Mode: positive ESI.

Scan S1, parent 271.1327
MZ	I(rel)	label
121.028	6	C7H5O2+
149.059	56	C9H9O2+
243.101	3	C15H15O3+ (C2H4 lost)
243.174	3
271.132	100	C17H19O3+ (precursor)
Call: Tentatively bis(4-ethoxyphenyl)methanone, CCOc1ccc(C(=O)c2ccc(OCC)cc2)cc1 or a related isomer (C17H18O3, [M+H]+). Retention 725 s.
Chance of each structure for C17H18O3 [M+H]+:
- bis(4-ethoxyphenyl)methanone, CCOc1ccc(C(=O)c2ccc(OCC)cc2)cc1 44%
- bis(3-ethyl-4-hydroxyphenyl)methanone, CCc1cc(C(=O)c2ccc(O)c(CC)c2)ccc1O 3%
- not listed 53%

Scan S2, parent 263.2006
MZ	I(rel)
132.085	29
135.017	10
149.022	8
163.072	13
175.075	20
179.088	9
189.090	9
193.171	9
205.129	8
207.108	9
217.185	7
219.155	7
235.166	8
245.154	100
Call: Ion formula probably C17H27O2+. This scan alone may not settle the call. Much of the strong signal is not assigned to this ion. Retention 728 s.

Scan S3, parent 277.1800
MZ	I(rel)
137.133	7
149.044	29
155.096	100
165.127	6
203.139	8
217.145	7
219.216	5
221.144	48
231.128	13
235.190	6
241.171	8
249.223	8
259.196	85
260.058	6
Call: The ion is C17H25O3+. This scan alone may not settle the call. Much of the strong signal is not assigned to this ion. Retention 741 s.

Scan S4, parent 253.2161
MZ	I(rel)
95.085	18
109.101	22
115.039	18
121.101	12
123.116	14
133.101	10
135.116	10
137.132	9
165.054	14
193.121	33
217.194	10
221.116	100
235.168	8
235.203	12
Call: Mass differences fit 2 H2O to 217.194. Fragments with one fitting formula: 137.132 C10H17+, 135.116 C10H15+, 123.116 C9H15+, 121.101 C9H13+, 109.101 C8H13+, 95.085 C7H11+. No formula scored well. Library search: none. Retention 743 s.

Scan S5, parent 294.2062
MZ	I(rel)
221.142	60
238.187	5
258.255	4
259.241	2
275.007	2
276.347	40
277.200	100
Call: Ion formula probably C17H28NO3+. Much of the strong signal is not assigned to this ion. Retention 746 s.

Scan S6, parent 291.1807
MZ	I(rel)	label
109.101	4
123.117	4
135.080	5	C9H11O+
139.072	40
149.059	8	C9H9O2+
151.072	23
177.090	5	C11H13O2+
191.106	4
193.049	8
209.150	15
221.150	100
235.132	3
249.184	8
273.184	3
Call: Ion formula probably C15H23N4O2+. This spectrum alone may not be enough to confirm it. Retention 758 s.

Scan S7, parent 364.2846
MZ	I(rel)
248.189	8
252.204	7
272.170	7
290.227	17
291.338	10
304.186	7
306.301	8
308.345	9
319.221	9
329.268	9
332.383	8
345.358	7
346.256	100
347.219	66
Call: Ion formula probably C22H38NO3+. This scan alone may not settle the call. Retention 760 s.

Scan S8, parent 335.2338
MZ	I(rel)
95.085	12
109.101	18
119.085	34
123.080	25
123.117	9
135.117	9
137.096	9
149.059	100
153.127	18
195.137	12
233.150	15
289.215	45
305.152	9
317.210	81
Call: Fragments with one fitting formula: 135.117 C10H15+, 123.117 C9H15+, 119.085 C9H11+, 109.101 C8H13+, 95.085 C7H11+. No formula scored well. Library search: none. Retention 761 s.

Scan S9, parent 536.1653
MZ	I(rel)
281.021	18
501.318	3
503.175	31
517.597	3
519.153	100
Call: Reads as siloxane background ion. This scan alone may not settle the call. Retention 768 s.

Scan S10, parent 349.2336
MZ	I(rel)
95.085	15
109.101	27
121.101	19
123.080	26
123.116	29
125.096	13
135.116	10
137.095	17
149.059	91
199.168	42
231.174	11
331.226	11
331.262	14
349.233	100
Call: Formula candidates: C21H33O4+, score 0.60; C19H34NaO4+, score 0.10. Assuming C21H33O4+: fragments: 331.226 C21H31O3+, 231.174 C16H23O+, 199.168 C12H23O2+, 149.059 C9H9O2+, 137.095 C9H13O+, 135.116 C10H15+, 125.096 C8H13O+, 123.116 C9H15+, 123.080 C8H11O+, 121.101 C9H13+, 109.101 C8H13+, 95.085 C7H11+. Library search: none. Retention 771 s.

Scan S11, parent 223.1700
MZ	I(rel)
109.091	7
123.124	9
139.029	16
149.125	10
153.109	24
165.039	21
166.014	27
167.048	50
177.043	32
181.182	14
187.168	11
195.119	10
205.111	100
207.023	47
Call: Ion formula probably C14H23O2+. This scan alone may not settle the call. Much of the strong signal is not assigned to this ion. Retention 774 s.

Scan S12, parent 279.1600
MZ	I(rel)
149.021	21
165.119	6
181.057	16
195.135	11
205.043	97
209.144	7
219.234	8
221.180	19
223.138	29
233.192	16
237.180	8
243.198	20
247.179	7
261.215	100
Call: The ion is C16H23O4+. This scan alone may not settle the call. Much of the strong signal is not assigned to this ion. Retention 776 s.

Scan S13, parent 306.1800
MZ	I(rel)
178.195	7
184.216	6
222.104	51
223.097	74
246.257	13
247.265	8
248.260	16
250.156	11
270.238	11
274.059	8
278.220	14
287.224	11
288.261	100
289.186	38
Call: Ion formula probably C16H24N3O3+. This scan alone may not settle the call. Retention 781 s.

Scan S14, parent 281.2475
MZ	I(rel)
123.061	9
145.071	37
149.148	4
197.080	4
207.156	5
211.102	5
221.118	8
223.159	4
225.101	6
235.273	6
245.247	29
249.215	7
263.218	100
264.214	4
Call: The ion is C18H33O2+. This scan alone may not settle the call. Much of the strong signal is not assigned to this ion. Retention 782 s.

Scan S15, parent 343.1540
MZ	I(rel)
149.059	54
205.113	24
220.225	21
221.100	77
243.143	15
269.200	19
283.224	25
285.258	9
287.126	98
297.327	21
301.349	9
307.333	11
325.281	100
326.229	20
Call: Ion formula probably C20H23O5+. This scan alone may not settle the call. Much of the strong signal is not assigned to this ion. Retention 785 s.

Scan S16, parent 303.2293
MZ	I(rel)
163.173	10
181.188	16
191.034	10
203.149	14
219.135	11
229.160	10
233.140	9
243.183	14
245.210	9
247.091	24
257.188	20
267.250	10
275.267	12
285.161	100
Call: Ion formula probably C18H32NaO2+. Another ion of the same compound would help confirm this. Retention 787 s.

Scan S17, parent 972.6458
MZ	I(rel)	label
117.091	6	C6H13O2+
121.064	21	C8H9O+
131.070	15	C6H11O3+
133.086	100	C6H13O3+
147.080	22	C10H11O+
149.095	8	C10H13O+
165.090	17	C10H13O2+
175.096	8	C8H15O4+
177.111	19	C8H17O4+
191.106	7	C12H15O2+
209.116	5	C12H17O3+
233.189	65	C16H25O+
259.205	7	C18H27O+
277.215	70	C18H29O2+
Call: C48H94NO18+; most likely C48H90O18 as [M+NH4]+. No structure assigned. Retention 804 s.
Chance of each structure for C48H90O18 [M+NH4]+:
- CC(C)(C)CC(C)(C)c1ccc(OCCOCCOCCOCCOCCOCCOCCOCCOCCOCCOCCOCCOCCOCCOCCOCCOCCO)cc1 20%
- CCCCCCCCc1ccc(OCCOCCOCCOCCOCCOCCOCCOCCOCCOCCOCCOCCOCCOCCOCCOCCOCCO)cc1 18%
- not listed 62%

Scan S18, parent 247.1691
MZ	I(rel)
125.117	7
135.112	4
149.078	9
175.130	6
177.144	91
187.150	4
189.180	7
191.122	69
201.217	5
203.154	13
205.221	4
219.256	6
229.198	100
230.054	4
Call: The ion is C16H23O2+. This scan alone may not settle the call. Much of the strong signal is not assigned to this ion. Retention 806 s.

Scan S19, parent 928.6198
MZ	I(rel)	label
117.091	6	C6H13O2+
121.064	21	C8H9O+
131.070	13	C6H11O3+
133.086	100	C6H13O3+
147.080	22	C10H11O+
149.096	10	C10H13O+
165.090	18	C10H13O2+
175.096	8	C8H15O4+
177.112	20	C8H17O4+
191.106	6	C12H15O2+
209.117	5	C12H17O3+
233.189	65	C16H25O+
259.205	9	C18H27O+
277.216	73	C18H29O2+
Call: Tentatively CCCCCCCCc1ccc(OCCOCCOCCOCCOCCOCCOCCOCCOCCOCCOCCOCCOCCOCCOCCOCCO)cc1 or a related isomer (C46H86O17, [M+NH4]+). Retention 806 s.
Chance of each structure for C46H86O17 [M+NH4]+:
- CC(C)(C)CC(C)(C)c1ccc(OCCOCCOCCOCCOCCOCCOCCOCCOCCOCCOCCOCCOCCOCCOCCOCCO)cc1 27%
- CCCCCCCCc1ccc(OCCOCCOCCOCCOCCOCCOCCOCCOCCOCCOCCOCCOCCOCCOCCOCCO)cc1 13%
- not listed 60%

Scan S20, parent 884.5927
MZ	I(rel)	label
117.091	6	C6H13O2+
121.065	22	C8H9O+
131.070	12	C6H11O3+
133.086	100	C6H13O3+
147.080	20	C10H11O+
149.096	8	C10H13O+
165.090	20	C10H13O2+
175.096	8	C8H15O4+
177.112	22	C8H17O4+
191.106	6	C12H15O2+
209.117	6	C12H17O3+
233.189	60	C16H25O+
259.205	9	C18H27O+
277.216	75	C18H29O2+
Call: C44H86NO16+; most likely C44H82O16 as [M+NH4]+. No structure assigned. Retention 811 s.
Chance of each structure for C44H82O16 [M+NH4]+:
- CC(C)(C)CC(C)(C)c1ccc(OCCOCCOCCOCCOCCOCCOCCOCCOCCOCCOCCOCCOCCOCCOCCO)cc1 24%
- CCCCCCCCc1ccc(OCCOCCOCCOCCOCCOCCOCCOCCOCCOCCOCCOCCOCCOCCOCCO)cc1 12%
- not listed 64%

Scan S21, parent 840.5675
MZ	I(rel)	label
121.064	20	C8H9O+
131.070	12	C6H11O3+
133.086	100	C6H13O3+
147.080	19	C10H11O+
149.096	8	C10H13O+
165.090	18	C10H13O2+
175.096	7	C8H15O4+
177.111	22	C8H17O4+
191.106	6	C12H15O2+
209.117	5	C12H17O3+
233.189	58	C16H25O+
259.205	9	C18H27O+
277.215	76	C18H29O2+
321.241	5	C20H33O3+
Call: Tentatively Triton X-100.14, CC(C)(C)CC(C)(C)c1ccc(OCCOCCOCCOCCOCCOCCOCCOCCOCCOCCOCCOCCOCCOCCO)cc1 or a related isomer (C42H78O15, [M+NH4]+). Retention 820 s.
Chance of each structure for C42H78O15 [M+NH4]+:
- Triton X-100.14, CC(C)(C)CC(C)(C)c1ccc(OCCOCCOCCOCCOCCOCCOCCOCCOCCOCCOCCOCCOCCOCCO)cc1 27%
- CCCCCCCCc1ccc(OCCOCCOCCOCCOCCOCCOCCOCCOCCOCCOCCOCCOCCOCCO)cc1 15%
- not listed 58%

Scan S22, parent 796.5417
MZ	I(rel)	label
121.065	19	C8H9O+
131.070	11	C6H11O3+
133.086	100	C6H13O3+
147.080	16	C10H11O+
149.096	7	C10H13O+
165.091	19	C10H13O2+
175.096	7	C8H15O4+
177.112	25	C8H17O4+
191.106	7	C12H15O2+
209.117	6	C12H17O3+
233.189	56	C16H25O+
259.205	8	C18H27O+
277.216	75	C18H29O2+
321.242	5	C20H33O3+
Call: Tentatively Triton X-100.13, CC(C)(C)CC(C)(C)c1ccc(OCCOCCOCCOCCOCCOCCOCCOCCOCCOCCOCCOCCOCCO)cc1 or a related isomer (C40H74O14, [M+NH4]+). Retention 827 s.
Chance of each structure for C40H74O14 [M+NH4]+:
- Triton X-100.13, CC(C)(C)CC(C)(C)c1ccc(OCCOCCOCCOCCOCCOCCOCCOCCOCCOCCOCCOCCOCCO)cc1 28%
- CCCCCCCCc1ccc(OCCOCCOCCOCCOCCOCCOCCOCCOCCOCCOCCOCCOCCO)cc1 13%
- not listed 59%

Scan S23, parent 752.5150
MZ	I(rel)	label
121.065	43	C8H9O+
131.070	8	C6H11O3+
133.086	88	C6H13O3+
147.080	34	C10H11O+
149.096	14	C10H13O+
163.111	7	C11H15O+
165.091	25	C10H13O2+
177.112	12	C8H17O4+
177.127	6	C12H17O+
233.189	100	C16H25O+
234.193	10
259.205	6	C18H27O+
277.216	70	C18H29O2+
278.219	9
Call: Tentatively CC(C)(C)CC(C)(C)c1ccc(OCCOCCOCCOCCOCCOCCOCCOCCOCCOCCOCCOCCO)cc1 or a related isomer (C38H70O13, [M+NH4]+). Retention 840 s.
Chance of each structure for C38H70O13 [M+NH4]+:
- CC(C)(C)CC(C)(C)c1ccc(OCCOCCOCCOCCOCCOCCOCCOCCOCCOCCOCCOCCO)cc1 24%
- CCCCCCCCc1ccc(OCCOCCOCCOCCOCCOCCOCCOCCOCCOCCOCCOCCO)cc1 17%
- not listed 59%

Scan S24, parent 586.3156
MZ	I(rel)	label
107.049	4	C7H7O+
133.065	14	C9H9O+
135.080	100	C9H11O+
173.096	12	C12H13O+
191.106	5	C12H15O2+
285.148	47	C18H21O3+
325.179	50	C21H25O3+
419.221	9	C27H31O4+
457.237	2
569.289	64	C36H41O6+ (NH3 lost)
Call: Tentatively CC(C)(c1ccc(O)cc1)c1ccc(OCC(O)COc2ccc(C(C)(C)c3ccc(OCC4CO4)cc3)cc2)cc1 or a related isomer (C36H40O6, [M+NH4]+). Class: Benzene and substituted derivatives. Retention 843 s.
Chance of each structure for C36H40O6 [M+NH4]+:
- CC(C)(c1ccc(O)cc1)c1ccc(OCC(O)COc2ccc(C(C)(C)c3ccc(OCC4CO4)cc3)cc2)cc1 22%
- CC1(C)c2ccc(cc2)OCC(O)COc2ccc(cc2)C(C)(C)c2ccc(cc2)OCC(O)COc2ccc1cc2 22%
- not listed 56%

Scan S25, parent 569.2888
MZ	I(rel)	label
107.049	7	C7H7O+
133.065	9	C9H9O+
135.080	100	C9H11O+
173.095	12	C12H13O+
191.106	3
285.148	26	C18H21O3+
325.179	26	C21H25O3+
569.288	2	C36H41O6+ (precursor)
Call: Tentatively CC(C)(c1ccc(O)cc1)c1ccc(OCC(O)COc2ccc(C(C)(C)c3ccc(OCC4CO4)cc3)cc2)cc1 or a related isomer (C36H40O6, [M+H]+). Class: Benzene and substituted derivatives. Retention 845 s.
Chance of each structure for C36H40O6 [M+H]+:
- CC1(C)c2ccc(cc2)OCC(O)COc2ccc(cc2)C(C)(C)c2ccc(cc2)OCC(O)COc2ccc1cc2 30%
- CC(C)(c1ccc(O)cc1)c1ccc(OCC(O)COc2ccc(C(C)(C)c3ccc(OCC4CO4)cc3)cc2)cc1 25%
- not listed 45%

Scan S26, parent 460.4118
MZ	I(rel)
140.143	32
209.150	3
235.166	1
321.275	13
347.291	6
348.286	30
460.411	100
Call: Formula candidates: C30H54NO2+, score 0.61. Top candidate: [M+H]+ of C30H53NO2. Assuming C30H54NO2+: assigned ions: 348.286 C22H38NO2+, 347.291 C23H39O2+, 321.275 C21H37O2+, 140.143 C9H18N+. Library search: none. Retention 847 s.

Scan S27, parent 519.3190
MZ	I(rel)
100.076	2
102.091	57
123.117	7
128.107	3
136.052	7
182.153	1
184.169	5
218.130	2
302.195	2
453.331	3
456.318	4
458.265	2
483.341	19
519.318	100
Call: Mass differences fit HCl to 483.341. Fragments with one fitting formula: 123.117 C9H15+. No formula scored well. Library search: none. Retention 848 s.

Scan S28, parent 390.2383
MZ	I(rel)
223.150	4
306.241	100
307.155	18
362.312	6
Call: Formula candidates: C21H32N3O4+, score 0.13. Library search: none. Retention 850 s.

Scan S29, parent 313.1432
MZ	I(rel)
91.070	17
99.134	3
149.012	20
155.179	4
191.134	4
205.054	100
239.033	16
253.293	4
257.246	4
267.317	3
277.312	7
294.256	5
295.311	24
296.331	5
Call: The ion is C19H21O4+. This scan alone may not settle the call. Much of the strong signal is not assigned to this ion. Retention 851 s.

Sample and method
Organism or sample type: Homo sapiens
Mass spectrometer: LTQ Orbitrap Velos
Preparation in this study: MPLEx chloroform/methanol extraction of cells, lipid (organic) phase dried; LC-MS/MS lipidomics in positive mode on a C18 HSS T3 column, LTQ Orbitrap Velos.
Run details: time: 48 h; material: primary lung fibroblasts; treatment: mock infection (control); method: lipidomics LC-MS/MS, HSST3 column, positive mode
Dataset: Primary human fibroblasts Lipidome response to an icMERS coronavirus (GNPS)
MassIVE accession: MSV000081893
